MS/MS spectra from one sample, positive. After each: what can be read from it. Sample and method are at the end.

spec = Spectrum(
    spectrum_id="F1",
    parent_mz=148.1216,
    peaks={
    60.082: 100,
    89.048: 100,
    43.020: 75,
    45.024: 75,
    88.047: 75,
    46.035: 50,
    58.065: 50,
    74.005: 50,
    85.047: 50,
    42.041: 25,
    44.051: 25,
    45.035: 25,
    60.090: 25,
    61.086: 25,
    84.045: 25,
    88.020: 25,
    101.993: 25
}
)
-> Neutral losses: C3H9N to 89.048. The spectrum may be mixed. Retention 6.1 min.

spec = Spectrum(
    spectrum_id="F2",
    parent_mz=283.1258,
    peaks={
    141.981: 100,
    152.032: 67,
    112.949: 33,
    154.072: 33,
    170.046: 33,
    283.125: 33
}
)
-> The ion is C11H20N2NaO5+. Another ion of the same compound would help confirm this. Retention 6.0 min.

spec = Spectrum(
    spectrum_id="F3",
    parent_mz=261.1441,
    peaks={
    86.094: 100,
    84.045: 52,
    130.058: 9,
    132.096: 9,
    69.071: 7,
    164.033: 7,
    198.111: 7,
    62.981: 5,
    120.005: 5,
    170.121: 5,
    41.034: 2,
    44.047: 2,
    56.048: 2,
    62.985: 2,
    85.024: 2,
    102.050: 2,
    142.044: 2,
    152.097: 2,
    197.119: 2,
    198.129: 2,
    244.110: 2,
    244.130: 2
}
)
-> The ion is C11H21N2O5+. This scan alone may not settle the call. Much of the strong signal is not assigned to this ion. Retention 6.0 min.

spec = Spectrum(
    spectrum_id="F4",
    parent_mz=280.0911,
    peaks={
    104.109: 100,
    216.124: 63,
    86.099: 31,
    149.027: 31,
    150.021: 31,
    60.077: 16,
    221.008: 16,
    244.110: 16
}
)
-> The ion is C8H20NNaO6P+. This scan alone may not settle the call. Much of the strong signal is not assigned to this ion. Retention 6.0 min.

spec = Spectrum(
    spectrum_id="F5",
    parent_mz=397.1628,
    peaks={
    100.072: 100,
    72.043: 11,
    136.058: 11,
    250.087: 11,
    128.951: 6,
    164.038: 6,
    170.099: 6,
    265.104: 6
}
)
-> The ion is C16H25N6O4S+. Retention 6.1 min.

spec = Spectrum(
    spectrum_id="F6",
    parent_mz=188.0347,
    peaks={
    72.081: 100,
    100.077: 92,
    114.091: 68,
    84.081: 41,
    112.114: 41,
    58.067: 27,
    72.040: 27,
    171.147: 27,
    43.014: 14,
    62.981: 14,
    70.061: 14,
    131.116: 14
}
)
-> The ion is C5H11NNaO3S+. Another ion of the same compound would help confirm this. The spectrum may be mixed. Retention 6.0 min.

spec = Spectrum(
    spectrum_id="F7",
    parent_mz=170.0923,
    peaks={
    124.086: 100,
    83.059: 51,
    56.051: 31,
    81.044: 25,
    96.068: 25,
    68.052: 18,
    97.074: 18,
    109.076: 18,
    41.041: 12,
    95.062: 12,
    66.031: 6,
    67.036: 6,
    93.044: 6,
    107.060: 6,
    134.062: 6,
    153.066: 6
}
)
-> Likely 1-Methyl-L-histidine, Cn1cnc(CC(N)C(=O)O)c1 (C7H11N3O2, [M+H]+). Likely class: Carboxylic acids and derivatives. Retention 6.0 min.
Chance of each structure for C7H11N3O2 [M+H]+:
  1-Methyl-L-histidine, Cn1cnc(CC(N)C(=O)O)c1: 87%
  other: 13%
Annotated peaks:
  m/z 81.044 C4H5N2+ (*c1cn(C)cn1)
  m/z 83.059 C4H7N2+ (*c1cn(C)cn1)
  m/z 93.044 C5H5N2+ (C2H7NO2 lost)
  m/z 107.060 C6H7N2+ (CH5NO2 lost)
  m/z 109.076 C6H9N2+ (CH3NO2 lost)
  m/z 124.086 C6H10N3+ (CH2O2 lost)
  m/z 153.066 C7H9N2O2+ (NH3 lost)

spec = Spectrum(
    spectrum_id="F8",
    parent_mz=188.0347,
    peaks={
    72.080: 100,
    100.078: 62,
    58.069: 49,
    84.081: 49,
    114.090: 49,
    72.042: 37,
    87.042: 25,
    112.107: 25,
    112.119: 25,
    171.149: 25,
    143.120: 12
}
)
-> The ion is C5H11NNaO3S+. Another ion of the same compound would help confirm this. Much of the strong signal is not assigned to this ion. Retention 6.0 min.

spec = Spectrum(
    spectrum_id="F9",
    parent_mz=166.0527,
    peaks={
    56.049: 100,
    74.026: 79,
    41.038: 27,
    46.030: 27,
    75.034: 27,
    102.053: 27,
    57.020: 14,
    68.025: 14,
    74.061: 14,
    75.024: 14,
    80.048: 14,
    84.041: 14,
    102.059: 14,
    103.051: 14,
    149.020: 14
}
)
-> Likely Methionine sulfoxide, C[S+]([O-])CCC(N)C(=O)O (C5H11NO3S, [M+H]+). Likely class: Carboxylic acids and derivatives. This scan alone may not settle the call. Retention 6.1 min.
Chance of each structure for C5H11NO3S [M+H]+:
  Methionine sulfoxide, C[S+]([O-])CCC(N)C(=O)O: 81%
  other: 19%
Annotated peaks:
  m/z 41.038 C3H5+
  m/z 46.030 CH4NO+
  m/z 56.049 C3H6N+
  m/z 74.061 C3H8NO+ (C2H4O2S lost)
  m/z 80.048 C5H6N+ (H6O3S lost)

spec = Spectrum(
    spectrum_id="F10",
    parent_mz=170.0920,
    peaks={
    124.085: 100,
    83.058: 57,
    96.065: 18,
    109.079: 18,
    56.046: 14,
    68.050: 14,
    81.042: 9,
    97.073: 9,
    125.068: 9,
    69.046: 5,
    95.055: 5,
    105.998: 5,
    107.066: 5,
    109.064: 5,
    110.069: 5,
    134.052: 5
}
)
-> The ion is C7H12N3O2+. This scan alone may not settle the call. Retention 6.1 min.

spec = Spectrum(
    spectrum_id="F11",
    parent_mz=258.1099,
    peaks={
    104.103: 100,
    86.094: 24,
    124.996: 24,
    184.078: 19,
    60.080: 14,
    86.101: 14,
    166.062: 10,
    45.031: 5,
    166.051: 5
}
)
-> The ion is C8H21NO6P+. Another ion of the same compound would help confirm this. Much of the strong signal is not assigned to this ion. Retention 6.0 min.

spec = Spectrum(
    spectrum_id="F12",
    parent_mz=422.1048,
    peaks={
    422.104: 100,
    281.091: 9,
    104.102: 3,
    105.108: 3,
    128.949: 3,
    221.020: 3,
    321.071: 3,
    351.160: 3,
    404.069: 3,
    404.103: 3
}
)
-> Tentative composition C14H25KNO11+. Another ion of the same compound would help confirm this. Retention 6.2 min.

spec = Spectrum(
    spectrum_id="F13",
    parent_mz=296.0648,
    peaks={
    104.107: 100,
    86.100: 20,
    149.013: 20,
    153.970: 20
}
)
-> [M+K]+ of C8H20NO6P; best candidate, uncertain: Glycero-3-phosphocholine, C[N+](C)(C)CCOP(=O)([O-])OCC(O)CO. Retention 6.0 min.
Chance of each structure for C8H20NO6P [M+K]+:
  Glycero-3-phosphocholine, C[N+](C)(C)CCOP(=O)([O-])OCC(O)CO: 57%
  other: 43%
Annotated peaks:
  m/z 104.107 C5H14NO+

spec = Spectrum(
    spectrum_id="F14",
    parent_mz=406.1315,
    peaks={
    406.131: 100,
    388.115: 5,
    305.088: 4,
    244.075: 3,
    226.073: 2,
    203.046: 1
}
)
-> The ion is C14H25NNaO11+. This scan alone may not settle the call. Retention 6.0 min.

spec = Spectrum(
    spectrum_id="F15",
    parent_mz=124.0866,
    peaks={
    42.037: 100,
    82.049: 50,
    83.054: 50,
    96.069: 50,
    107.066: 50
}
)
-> Tentative composition C6H10N3+. Possibly formed in the source. Much of the strong signal is not assigned to this ion. Retention 6.0 min.

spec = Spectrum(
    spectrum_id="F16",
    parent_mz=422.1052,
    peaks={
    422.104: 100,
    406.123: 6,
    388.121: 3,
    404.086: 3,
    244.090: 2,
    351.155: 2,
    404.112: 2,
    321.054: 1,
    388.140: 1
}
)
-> Tentative composition C14H25KNO11+. Another ion of the same compound would help confirm this. Retention 6.0 min.

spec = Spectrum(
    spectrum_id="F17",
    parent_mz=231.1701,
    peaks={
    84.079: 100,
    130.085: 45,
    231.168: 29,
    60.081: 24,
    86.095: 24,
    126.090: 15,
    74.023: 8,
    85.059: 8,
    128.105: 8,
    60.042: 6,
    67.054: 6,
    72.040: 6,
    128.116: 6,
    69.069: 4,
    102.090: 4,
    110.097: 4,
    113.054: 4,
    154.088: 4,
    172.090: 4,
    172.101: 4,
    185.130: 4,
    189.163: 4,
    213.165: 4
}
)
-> Likely (5-acetamido-5-carboxypentyl)-trimethylazanium, CC(=O)NC(CCCC[N+](C)(C)C)C(=O)O (C11H23N2O3, [M]+). Retention 6.0 min.
Chance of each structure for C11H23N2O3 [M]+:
  (5-acetamido-5-carboxypentyl)-trimethylazanium, CC(=O)NC(CCCC[N+](C)(C)C)C(=O)O: 73%
  other: 27%
Annotated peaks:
  m/z 60.081 C3H10N+ protonated trimethylamine
  m/z 67.054 C5H7+
  m/z 74.023 C2H4NO2+
  m/z 84.079 C5H10N+
  m/z 86.095 C5H12N+
  m/z 126.090 C7H12NO+
  m/z 130.085 C6H12NO2+
  m/z 231.168 C11H23N2O3+ precursor

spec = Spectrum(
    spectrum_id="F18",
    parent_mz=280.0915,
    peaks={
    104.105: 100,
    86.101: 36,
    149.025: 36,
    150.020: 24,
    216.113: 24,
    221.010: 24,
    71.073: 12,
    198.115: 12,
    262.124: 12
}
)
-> The ion is C8H20NNaO6P+. This scan alone may not settle the call. Much of the strong signal is not assigned to this ion. Retention 6.0 min.

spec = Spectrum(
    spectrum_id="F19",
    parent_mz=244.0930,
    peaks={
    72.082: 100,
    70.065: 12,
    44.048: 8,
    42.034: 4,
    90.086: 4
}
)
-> Tentative composition C12H15NNaO3+. Possibly formed in the source. Much of the strong signal is not assigned to this ion. Retention 6.0 min.

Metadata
Species: Homo sapiens
Mass spectrometer: ABI Sciex 6600 TripleTOF
Material: Cultured cells
Strain: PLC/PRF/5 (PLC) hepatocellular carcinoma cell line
Genotype: circLARP2 knockout
This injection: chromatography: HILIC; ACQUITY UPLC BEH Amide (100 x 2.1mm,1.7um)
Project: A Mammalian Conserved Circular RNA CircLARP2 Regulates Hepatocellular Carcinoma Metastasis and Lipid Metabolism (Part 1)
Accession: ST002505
